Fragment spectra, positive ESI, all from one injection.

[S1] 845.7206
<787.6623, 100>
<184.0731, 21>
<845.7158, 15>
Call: Tentative composition C48H97N2O9+. This ion alone may not settle the call. Estimated probability 0.58. Elutes at 7.8 min.
Peaks: m/z 845.7158 C48H97N2O9+ precursor | m/z 787.6623 C46H91O9+ (C2H6N2 lost) | m/z 184.0731 C9H12O4+•

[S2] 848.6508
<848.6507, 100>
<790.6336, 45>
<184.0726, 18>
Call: Tentative composition C50H91NO7P+. A better scan would help confirm this. Elutes at 7.8 min.

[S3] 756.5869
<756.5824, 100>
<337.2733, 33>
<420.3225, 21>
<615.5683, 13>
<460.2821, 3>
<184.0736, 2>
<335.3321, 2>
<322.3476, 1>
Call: Precursor loses C2H8NO4P to 615.5683. Tentative formulas, best first: C43H83NO7P+ (96% of fragment height). If right, neutral C43H82NO7P, [M+H]+. Assuming C43H83NO7P+: peaks explained: 615.5683 C41H75O3+, 460.2821 C23H43NO6P+, 420.3225 C22H47NO4P+, 337.2733 C21H37O3+, 335.3321 C23H43O+, 322.3476 C22H44N+, 184.0736 C5H15NO4P+. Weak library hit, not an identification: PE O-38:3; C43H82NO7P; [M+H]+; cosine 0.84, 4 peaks. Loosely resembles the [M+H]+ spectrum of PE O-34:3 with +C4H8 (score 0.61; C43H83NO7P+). Elutes at 7.9 min.

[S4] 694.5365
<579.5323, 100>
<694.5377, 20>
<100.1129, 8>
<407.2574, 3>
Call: The ion is C37H77NO8P+. Elutes at 8.0 min.

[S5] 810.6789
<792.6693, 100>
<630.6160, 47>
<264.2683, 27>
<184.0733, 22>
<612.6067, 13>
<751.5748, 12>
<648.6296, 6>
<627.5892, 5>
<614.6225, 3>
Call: Tentatively the lipid HexCer 42:2;O2 (C48H91NO8, [M+H]+). Estimated probability 0.55. Elutes at 8.0 min.
Peaks: m/z 792.6693 C48H90NO7+ (H2O lost) | m/z 648.6296 C42H82NO3+ (C6H10O5 lost) | m/z 630.6160 C42H80NO2+ (C6H12O6 lost) | m/z 612.6067 C42H78NO+ (C6H14O7 lost) | m/z 264.2683 C18H34N+ | m/z 184.0733 C9H12O4+•

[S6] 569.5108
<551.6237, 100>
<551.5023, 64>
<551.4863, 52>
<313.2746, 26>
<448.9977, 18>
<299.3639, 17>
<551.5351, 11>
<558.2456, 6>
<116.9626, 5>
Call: The ion is C35H69O5+. Elutes at 8.0 min.

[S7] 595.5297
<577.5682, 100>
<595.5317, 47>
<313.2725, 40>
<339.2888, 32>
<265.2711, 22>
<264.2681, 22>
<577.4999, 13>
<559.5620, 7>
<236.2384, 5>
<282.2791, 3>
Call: Tentative composition C37H71O5+. Much of the strong signal is not assigned to this ion. Elutes at 8.0 min.

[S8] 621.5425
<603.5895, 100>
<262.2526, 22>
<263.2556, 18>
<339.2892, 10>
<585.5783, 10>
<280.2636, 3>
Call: Tentative composition C39H73O5+. Much of the strong signal is not assigned to this ion. Elutes at 8.2 min.

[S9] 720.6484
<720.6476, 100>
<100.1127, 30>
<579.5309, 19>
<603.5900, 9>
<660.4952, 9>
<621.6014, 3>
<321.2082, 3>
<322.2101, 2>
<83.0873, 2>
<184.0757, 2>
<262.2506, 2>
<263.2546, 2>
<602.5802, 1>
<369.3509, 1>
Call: Tentative composition C45H86NO5+. Estimated probability 0.78. Elutes at 8.2 min.
Peaks: m/z 720.6476 C45H86NO5+ precursor | m/z 621.6014 C44H77O+ (CH9NO4 lost) | m/z 603.5900 C44H75+ (CH11NO5 lost) | m/z 321.2082 C19H29O4+ | m/z 184.0757 C12H10NO+ | m/z 100.1127 C6H14N+
Ranked candidates for C45H85NO5 [M+H]+: CCCCCCCCC=CCCCCCCCC(=O)OCC(COCCN(CC)CC)OC(=O)CCCCCCCC=CCCCCCCCC (25%) | none of these (75%)

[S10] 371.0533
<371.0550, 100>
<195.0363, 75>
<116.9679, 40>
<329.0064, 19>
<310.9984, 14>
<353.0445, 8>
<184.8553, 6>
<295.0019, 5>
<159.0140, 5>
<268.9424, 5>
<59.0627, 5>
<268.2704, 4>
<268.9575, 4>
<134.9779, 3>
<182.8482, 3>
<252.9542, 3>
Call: Reads as metal adduct ion. Estimated probability 0.78. Elutes at 8.2 min.

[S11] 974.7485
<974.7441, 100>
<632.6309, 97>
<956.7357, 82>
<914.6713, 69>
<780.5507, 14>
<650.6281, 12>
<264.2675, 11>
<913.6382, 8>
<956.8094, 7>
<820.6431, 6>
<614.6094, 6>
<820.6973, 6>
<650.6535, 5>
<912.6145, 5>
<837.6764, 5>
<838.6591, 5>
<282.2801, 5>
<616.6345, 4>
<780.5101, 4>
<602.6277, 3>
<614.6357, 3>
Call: No confident formula. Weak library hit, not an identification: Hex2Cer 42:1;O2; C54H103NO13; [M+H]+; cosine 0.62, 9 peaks. Elutes at 8.2 min.

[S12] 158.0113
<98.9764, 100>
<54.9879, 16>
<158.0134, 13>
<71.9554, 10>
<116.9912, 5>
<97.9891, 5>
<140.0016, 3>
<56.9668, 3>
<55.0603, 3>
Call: Reads as inorganic or metal-containing ion. Estimated probability 0.80. Elutes at 8.2 min.

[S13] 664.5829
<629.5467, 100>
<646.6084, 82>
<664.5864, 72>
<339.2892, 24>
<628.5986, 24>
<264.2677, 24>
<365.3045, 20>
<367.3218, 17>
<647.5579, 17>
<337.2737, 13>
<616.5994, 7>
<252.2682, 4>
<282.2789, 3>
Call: The ion is C41H78NO5+. A better scan would help confirm this. Elutes at 8.3 min.

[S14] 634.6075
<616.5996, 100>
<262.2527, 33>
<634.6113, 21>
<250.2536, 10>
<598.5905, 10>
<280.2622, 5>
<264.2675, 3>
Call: The ion is C41H80NO3+. Elutes at 8.4 min.

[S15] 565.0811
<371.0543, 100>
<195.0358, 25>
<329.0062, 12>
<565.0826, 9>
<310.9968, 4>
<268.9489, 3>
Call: Tentative formulas, best first: C16H27N2O16P2+ (94% of fragment height). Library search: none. Elutes at 8.4 min.

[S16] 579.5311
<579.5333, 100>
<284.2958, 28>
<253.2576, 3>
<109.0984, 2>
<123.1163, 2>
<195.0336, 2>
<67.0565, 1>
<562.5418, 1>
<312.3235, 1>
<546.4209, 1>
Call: Tentative composition C37H71O4+. A better scan would help confirm this. Elutes at 8.5 min.

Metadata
Organism: Homo sapiens
Study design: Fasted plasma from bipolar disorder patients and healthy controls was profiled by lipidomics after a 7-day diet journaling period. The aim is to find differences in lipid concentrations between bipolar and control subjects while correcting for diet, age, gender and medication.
Material: fasted plasma
Method: positive mode QTOF
Clinical group: bipolar disorder (type I)
Title: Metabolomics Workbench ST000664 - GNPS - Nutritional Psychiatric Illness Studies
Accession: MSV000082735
